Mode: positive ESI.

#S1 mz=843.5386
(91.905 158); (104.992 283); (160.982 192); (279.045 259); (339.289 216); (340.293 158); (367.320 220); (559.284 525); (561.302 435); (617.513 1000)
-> Not annotated. Elutes at 12.4 min.

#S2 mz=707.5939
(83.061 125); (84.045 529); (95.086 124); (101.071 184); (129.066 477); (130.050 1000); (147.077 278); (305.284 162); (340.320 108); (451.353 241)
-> Ion formula probably C42H79N2O6+. Elutes at 12.6 min.

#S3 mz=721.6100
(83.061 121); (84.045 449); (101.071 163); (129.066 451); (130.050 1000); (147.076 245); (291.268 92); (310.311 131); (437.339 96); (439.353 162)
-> Ion formula probably C43H81N2O6+. Elutes at 12.9 min.

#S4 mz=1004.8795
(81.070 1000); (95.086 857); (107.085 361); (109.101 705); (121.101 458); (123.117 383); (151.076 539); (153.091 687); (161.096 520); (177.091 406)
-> By mass alone: 123.117 C9H15+, 121.101 C9H13+, 109.101 C8H13+, 107.085 C8H11+, 95.086 C7H11+, 81.070 C6H9+. Elutes at 13.3 min.

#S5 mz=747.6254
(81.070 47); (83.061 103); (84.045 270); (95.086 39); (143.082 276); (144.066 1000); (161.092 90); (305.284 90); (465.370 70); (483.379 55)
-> Tentative formulas, best first: C45H83N2O6+ 0.39. By mass alone: 161.092 C6H13N2O3+, 144.066 C6H10NO3+, 143.082 C6H11N2O2+, 84.045 C4H6NO+, 83.061 C4H7N2+. Commonly read as 84.045 (glutamate or glutamine fragment), though other structures fit. Elutes at 13.4 min.

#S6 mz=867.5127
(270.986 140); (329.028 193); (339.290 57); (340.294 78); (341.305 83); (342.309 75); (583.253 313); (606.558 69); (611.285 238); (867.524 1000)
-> No annotation. Elutes at 13.7 min.

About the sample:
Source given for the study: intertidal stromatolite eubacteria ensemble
Instrument: Q Exactive
Preparation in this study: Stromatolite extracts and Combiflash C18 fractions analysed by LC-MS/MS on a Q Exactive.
Study design: Stromatolite samples from an intertidal pool were profiled by LC-MS/MS for natural products. Four subsamples (flags) were extracted, and one bulk extract was separated into C18 flash chromatography fractions.
Sample metadata: setting: intertidal pool
Data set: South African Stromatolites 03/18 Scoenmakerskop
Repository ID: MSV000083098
